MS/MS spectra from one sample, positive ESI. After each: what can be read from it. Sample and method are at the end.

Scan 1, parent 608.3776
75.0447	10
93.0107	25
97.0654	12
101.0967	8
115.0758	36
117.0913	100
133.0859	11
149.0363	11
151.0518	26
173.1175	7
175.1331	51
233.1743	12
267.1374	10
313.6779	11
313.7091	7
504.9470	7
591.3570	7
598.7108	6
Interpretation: Fragments with one fitting formula: 115.0758 C6H11O2+, 101.0967 C6H13O+, 97.0654 C6H9O+, 75.0447 C3H7O2+. tR 5.6 min.

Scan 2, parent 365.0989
142.0322	1
182.0636	3	C9H12NOS+
190.0322	8	C10H8NOS+
200.0741	28	C9H14NO2S+
212.0741	52	C10H14NO2S+
246.0617	9	C10H16NO2S2+
365.0990	100	precursor
Interpretation: Tentative composition C17H21N2O3S2+. tR 6.0 min.

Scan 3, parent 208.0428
84.9604	45
89.0064	2
102.9707	7
120.0448	54	C7H6NO+ (loss of C3H4OS)
120.9813	2
125.9865	9
143.9970	13
144.0317	1
162.0550	2
166.9420	2
178.0324	46	C9H8NOS+ (loss of CH2O)
190.0327	9	C10H8NOS+ (loss of H2O)
208.0430	100	precursor
Interpretation: Likely formula C10H9NO2S ([M+H]+, ion C10H10NO2S+). tR 5.1 min.
Ranked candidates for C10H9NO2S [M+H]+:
  2-(2-hydroxyphenyl)-4,5-dihydro-1,3-thiazole-4-carbaldehyde, O=CC1CSC(c2ccccc2O)=N1, p=7%
  2-[5-(hydroxymethyl)-1,3-thiazol-2-yl]phenol, OCc1cnc(-c2ccccc2O)s1, p=7%
  other, p=86%

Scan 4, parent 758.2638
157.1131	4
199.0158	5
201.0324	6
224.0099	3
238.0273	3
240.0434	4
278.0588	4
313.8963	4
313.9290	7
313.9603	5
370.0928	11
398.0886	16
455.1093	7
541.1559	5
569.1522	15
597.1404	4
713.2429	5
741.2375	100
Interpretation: Ranked ion formulas (unconfirmed): C35H45NNaO16+, score 0.42. Precursor loses NH3 to 741.2375. tR 2.2 min.

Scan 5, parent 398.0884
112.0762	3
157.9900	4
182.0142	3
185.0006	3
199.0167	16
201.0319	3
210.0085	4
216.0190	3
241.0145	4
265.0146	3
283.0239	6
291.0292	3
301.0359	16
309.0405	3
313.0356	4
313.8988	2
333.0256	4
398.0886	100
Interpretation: Ranked ion formulas (unconfirmed): C12H22N3O8P2+, score 0.09. Fragments with one fitting formula: 112.0762 C6H10NO+. tR 1.2 min.

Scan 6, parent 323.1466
80.9105	1
115.0757	15	C6H11O2+
116.0791	9
251.1255	16	C12H20NaO4+ (loss of C3H4O2)
297.0154	1
304.8997	3
313.6801	2
313.7315	3
313.7675	2
313.7978	1
323.1469	100	precursor
Interpretation: Tentative composition C15H24NaO6+. tR 6.4 min.

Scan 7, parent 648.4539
75.0448	20	C3H7O2+
91.9940	4
97.0653	10	C6H9O+
99.0809	12	C6H11O+
101.0965	8	C6H13O+
115.0757	35	C6H11O2+
117.0914	100	C6H13O2+
133.0862	26	C6H13O3+
157.1229	6	C9H17O2+
171.9729	5	CH2NO9+
173.1180	10	C9H17O3+
175.1328	35	C9H19O3+
233.1755	7	C12H25O4+
249.1699	11	C12H25O5+
307.2128	10	C15H31O6+
365.2582	7
372.3410	5
429.9083	5
Interpretation: Likely formula C30H62O13 ([M+NH4]+, ion C30H66NO13+). Likely class: Glycerolipids. tR 5.0 min.

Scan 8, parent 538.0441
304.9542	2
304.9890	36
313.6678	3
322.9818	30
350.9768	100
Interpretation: Ranked ion formulas (unconfirmed): C19H17NNaO16+, score 0.13. tR 3.6 min.

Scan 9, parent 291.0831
100.0220	5	C4H6NS+
102.0377	2	C4H8NS+
102.0554	9	C4H8NO2+
104.0166	2	C3H6NOS+
111.0921	1	C6H11N2+
128.0531	2	C6H10NS+
129.0373	13	C6H9OS+
142.0684	3	C7H12NS+
146.0273	36	C5H8NO2S+
146.0636	6	C6H12NOS+
173.0746	3	C7H13N2OS+
176.0201	3	C6H10NOS2+
188.0740	16	C8H14NO2S+
190.0356	17	C7H12NOS2+
229.1009	3	C10H17N2O2S+ (loss of CH2OS)
245.0780	2	C10H17N2OS2+ (loss of CH2O2)
274.0570	2	C11H16NO3S2+ (loss of NH3)
291.0834	100	precursor
Interpretation: Tentative composition C11H19N2O3S2+. Likely class: Carboxylic acids and derivatives. tR 5.9 min.

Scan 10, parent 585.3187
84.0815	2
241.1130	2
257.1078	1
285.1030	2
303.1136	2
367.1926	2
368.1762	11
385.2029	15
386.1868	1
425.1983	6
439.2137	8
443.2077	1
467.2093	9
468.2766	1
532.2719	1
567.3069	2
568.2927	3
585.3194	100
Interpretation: Ranked ion formulas (unconfirmed): C32H45N2O8+, score 0.69; C27H50N2NaO8S+, score 0.09. Under C32H45N2O8+: peaks explained: 568.2927 C32H42NO8+, 567.3069 C32H43N2O7+, 532.2719 C32H38NO6+, 468.2766 C28H38NO5+, 467.2093 C27H31O7+, 443.2077 C25H31O7+, 439.2137 C26H31O6+, 425.1983 C25H29O6+, 385.2029 C23H29O5+, 367.1926 C23H27O4+, 303.1136 C19H15N2O2+, 285.1030 C19H13N2O+, 257.1078 C18H13N2+, 84.0815 C5H10N+. Precursor loses NH3 to 568.2927. tR 0.4 min.

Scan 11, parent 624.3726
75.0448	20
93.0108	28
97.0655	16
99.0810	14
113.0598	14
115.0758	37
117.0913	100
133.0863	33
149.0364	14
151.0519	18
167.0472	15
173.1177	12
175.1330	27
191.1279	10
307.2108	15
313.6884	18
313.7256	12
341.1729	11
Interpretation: Fragments with one fitting formula: 99.0810 C6H11O+, 97.0655 C6H9O+, 75.0448 C3H7O2+. tR 5.1 min.

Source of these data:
Acquired on: Q Exactive
Preparation in this study: Samples incubated with metal mix (500 uM or 1 mM iron) and analysed by LC-MS/MS on a Q Exactive.
Sample: dose: 500 uM; run type: standard; treatment: metal mix with iron, 500 uM
Study: 10142020 Fe binding compounds
